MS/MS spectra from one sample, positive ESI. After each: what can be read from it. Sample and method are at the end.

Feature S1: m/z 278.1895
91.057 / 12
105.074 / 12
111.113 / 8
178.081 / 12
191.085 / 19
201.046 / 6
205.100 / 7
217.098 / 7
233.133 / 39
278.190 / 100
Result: Composition C20H24N+; not identified further. This scan alone may not settle the call. Retention time: 4.2 min.

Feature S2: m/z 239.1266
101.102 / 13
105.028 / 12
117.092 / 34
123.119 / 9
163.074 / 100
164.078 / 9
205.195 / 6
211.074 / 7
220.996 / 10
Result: C13H19O4+; most likely C13H18O4 as [M+H]+. No structure assigned. Class: Benzene and substituted derivatives. This scan alone may not settle the call. Retention time: 4.1 min.
Peak formulas, by exact mass: 163.074 C10H11O2+ loss of C3H8O2 | 117.092 C6H13O2+
Possible structures for C13H18O4 [M+H]+ (probability): 1-(2-hydroxypropoxy)propan-2-yl benzoate, CC(O)COCC(C)OC(=O)c1ccccc1 0.30 | 3-(3-hydroxypropoxy)propyl benzoate, O=C(OCCCOCCCO)c1ccccc1 0.11 | 2-(2-hydroxypropoxy)propyl benzoate, CC(O)COC(C)COC(=O)c1ccccc1 0.05 | 1-(1-hydroxypropan-2-yloxy)propan-2-yl benzoate, CC(CO)OCC(C)OC(=O)c1ccccc1 0.05 | 2-(1-hydroxypropan-2-yloxy)propyl benzoate, CC(CO)OC(C)COC(=O)c1ccccc1 0.03 | other 0.46

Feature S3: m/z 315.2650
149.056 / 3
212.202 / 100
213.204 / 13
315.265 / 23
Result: Tentatively 2-[3-(decanoylamino)propyl-dimethylazaniumyl]acetate, CCCCCCCCCC(=O)NCCC[N+](C)(C)CC(=O)[O-] (C17H34N2O3, [M+H]+). Retention time: 4.0 min.
Peak formulas, by exact mass: 315.265 precursor | 212.202 C13H26NO+
Possible structures for C17H34N2O3 [M+H]+ (probability): 2-[3-(decanoylamino)propyl-dimethylazaniumyl]acetate, CCCCCCCCCC(=O)NCCC[N+](C)(C)CC(=O)[O-] 0.53 | other 0.47

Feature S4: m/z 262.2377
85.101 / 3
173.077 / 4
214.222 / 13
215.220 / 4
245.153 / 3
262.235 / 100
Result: Tentative composition C14H32NO3+. This scan alone may not settle the call. Retention time: 4.3 min.

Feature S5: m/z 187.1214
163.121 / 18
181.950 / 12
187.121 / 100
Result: Tentative composition C10H16N2Na+. Another ion of the same compound would help confirm this. Retention time: 4.3 min.

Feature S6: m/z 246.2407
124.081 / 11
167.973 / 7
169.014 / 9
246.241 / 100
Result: Tentative composition C14H32NO2+. This scan alone may not settle the call. Retention time: 4.2 min.

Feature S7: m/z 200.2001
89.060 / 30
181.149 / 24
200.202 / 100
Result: Composition C12H26NO+; not identified further. This scan alone may not settle the call. Retention time: 4.1 min.

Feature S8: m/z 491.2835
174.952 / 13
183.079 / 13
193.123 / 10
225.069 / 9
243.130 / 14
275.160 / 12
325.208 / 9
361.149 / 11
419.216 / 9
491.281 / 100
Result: Tentative composition C22H44NaO10+. Another ion of the same compound would help confirm this. Retention time: 4.3 min.

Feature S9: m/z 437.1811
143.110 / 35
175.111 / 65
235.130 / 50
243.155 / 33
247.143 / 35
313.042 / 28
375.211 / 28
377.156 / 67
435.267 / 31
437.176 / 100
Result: Tentative composition C20H30NaO9+. This scan alone may not settle the call. Retention time: 4.3 min.

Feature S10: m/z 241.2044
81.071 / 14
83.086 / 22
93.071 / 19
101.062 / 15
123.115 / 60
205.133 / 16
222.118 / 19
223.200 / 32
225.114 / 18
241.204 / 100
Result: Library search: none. No confident formula. Retention time: 4.0 min.

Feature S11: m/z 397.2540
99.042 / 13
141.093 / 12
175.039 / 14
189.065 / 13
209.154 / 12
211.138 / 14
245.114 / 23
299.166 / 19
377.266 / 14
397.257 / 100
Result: Tentative composition C20H38NaO6+. Another ion of the same compound would help confirm this. Retention time: 4.2 min.

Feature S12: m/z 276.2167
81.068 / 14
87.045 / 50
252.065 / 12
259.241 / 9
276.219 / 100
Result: Tentative composition C14H30NO4+. Retention time: 3.9 min.
Peak formulas, by exact mass: 276.219 precursor | 87.045 C4H7O2+

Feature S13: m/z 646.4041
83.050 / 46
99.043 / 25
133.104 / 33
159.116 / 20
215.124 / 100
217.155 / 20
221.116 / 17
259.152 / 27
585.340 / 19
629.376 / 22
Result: C29H60NO14+; most likely C29H56O14 as [M+NH4]+. No structure assigned. This scan alone may not settle the call. Retention time: 3.9 min.
Peak formulas, by exact mass: 629.376 C29H57O14+ loss of NH3 | 259.152 C13H23O5+ | 221.116 C13H17O3+ | 159.116 C12H15+ | 99.043 C5H7O2+ | 83.050 C5H7O+
Possible structures for C29H56O14 [M+NH4]+ (probability): O=C(O)CCCCCCCC(=O)OCCOCCOCCOCCOCCOCCOCCOCCOCCOCCO (in silico) 0.14 | other 0.86

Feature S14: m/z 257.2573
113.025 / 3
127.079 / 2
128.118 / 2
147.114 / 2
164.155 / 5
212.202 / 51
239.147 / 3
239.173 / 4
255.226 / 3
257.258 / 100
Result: Likely N-[3-(dimethylamino)propyl]decanamide, CCCCCCCCCC(=O)NCCCN(C)C (C15H32N2O, [M+H]+). This scan alone may not settle the call. Retention time: 4.2 min.
Peak formulas, by exact mass: 257.258 precursor | 212.202 C13H26NO+ loss of C2H7N
Possible structures for C15H32N2O [M+H]+ (probability): N-[3-(dimethylamino)propyl]decanamide, CCCCCCCCCC(=O)NCCCN(C)C 0.72 | other 0.28

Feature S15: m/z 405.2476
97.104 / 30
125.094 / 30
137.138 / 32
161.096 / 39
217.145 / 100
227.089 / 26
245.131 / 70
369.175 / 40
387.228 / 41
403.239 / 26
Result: Composition C20H37O8+; not identified further. This scan alone may not settle the call. Much of the strong signal is not assigned to this ion. Retention time: 4.1 min.

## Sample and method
Species: Homo sapiens
Instrument: maXis
Preparation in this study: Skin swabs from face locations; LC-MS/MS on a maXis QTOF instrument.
Sample metadata: treatment: Colgate facial cleanser; time: day 14, 0 hours after use; material: facial skin swab
Project: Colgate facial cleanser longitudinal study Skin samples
